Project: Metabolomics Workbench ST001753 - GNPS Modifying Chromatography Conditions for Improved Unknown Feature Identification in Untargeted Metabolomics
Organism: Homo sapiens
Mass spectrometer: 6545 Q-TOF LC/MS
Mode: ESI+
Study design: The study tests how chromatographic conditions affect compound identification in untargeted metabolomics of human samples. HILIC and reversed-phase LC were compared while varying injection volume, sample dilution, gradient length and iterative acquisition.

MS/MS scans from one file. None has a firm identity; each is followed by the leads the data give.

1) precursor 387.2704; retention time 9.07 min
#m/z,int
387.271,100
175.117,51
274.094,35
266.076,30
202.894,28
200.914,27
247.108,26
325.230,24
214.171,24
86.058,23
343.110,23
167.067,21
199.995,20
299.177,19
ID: No confident formula. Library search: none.

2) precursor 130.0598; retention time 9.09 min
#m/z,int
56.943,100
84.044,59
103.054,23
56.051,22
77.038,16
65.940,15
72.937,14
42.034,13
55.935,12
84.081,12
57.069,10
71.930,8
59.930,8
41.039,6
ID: By mass alone: 84.044 C4H6NO+, 42.034 C2H4N+. Often a marker: 84.044 (glutamate or glutamine fragment); isomers are possible. No confident formula. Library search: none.

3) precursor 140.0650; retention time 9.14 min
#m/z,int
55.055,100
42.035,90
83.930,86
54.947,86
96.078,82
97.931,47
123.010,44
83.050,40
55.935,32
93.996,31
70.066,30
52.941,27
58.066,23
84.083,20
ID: No confident formula. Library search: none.

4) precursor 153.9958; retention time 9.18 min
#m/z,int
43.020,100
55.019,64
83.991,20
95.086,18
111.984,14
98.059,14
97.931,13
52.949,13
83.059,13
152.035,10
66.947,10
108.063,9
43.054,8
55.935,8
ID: By mass alone: 55.019 C3H3O+. No confident formula. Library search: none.

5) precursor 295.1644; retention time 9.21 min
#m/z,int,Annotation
86.096,100,C5H12N+
251.047,25,
69.071,13,
165.056,11,
70.065,8,C4H8N+
187.105,8,
206.985,8,
87.100,7,
86.061,7,C4H8NO+
98.098,7,
84.080,6,C5H10N+
110.072,6,
43.054,5,C3H7+
208.090,5,
ID: Likely formula C15H22N2O4 ([M+H]+, ion C15H23N2O4+). Class: Carboxylic acids and derivatives. Estimated probability 0.82.
Chance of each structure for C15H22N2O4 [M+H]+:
  Ile-Tyr, CCC(C)C(N)C(=O)NC(Cc1ccc(O)cc1)C(=O)O: 9%
  H-Leu-Tyr-OH, CC(C)CC(N)C(=O)NC(Cc1ccc(O)cc1)C(=O)O: 5%
  something else: 86%

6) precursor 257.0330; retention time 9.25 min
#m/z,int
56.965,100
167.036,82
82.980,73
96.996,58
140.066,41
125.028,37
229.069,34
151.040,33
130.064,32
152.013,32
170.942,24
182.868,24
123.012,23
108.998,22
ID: No confident formula. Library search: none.

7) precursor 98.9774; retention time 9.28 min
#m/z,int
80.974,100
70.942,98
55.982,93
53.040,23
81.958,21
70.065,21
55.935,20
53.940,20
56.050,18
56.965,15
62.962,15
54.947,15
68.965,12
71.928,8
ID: Reads as inorganic or metal-containing ion. Estimated probability 0.80.

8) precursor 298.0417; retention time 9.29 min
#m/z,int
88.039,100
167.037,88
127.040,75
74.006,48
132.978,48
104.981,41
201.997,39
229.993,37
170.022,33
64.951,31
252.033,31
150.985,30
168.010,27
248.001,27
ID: By mass alone: 88.039 C3H6NO2+. No confident formula. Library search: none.
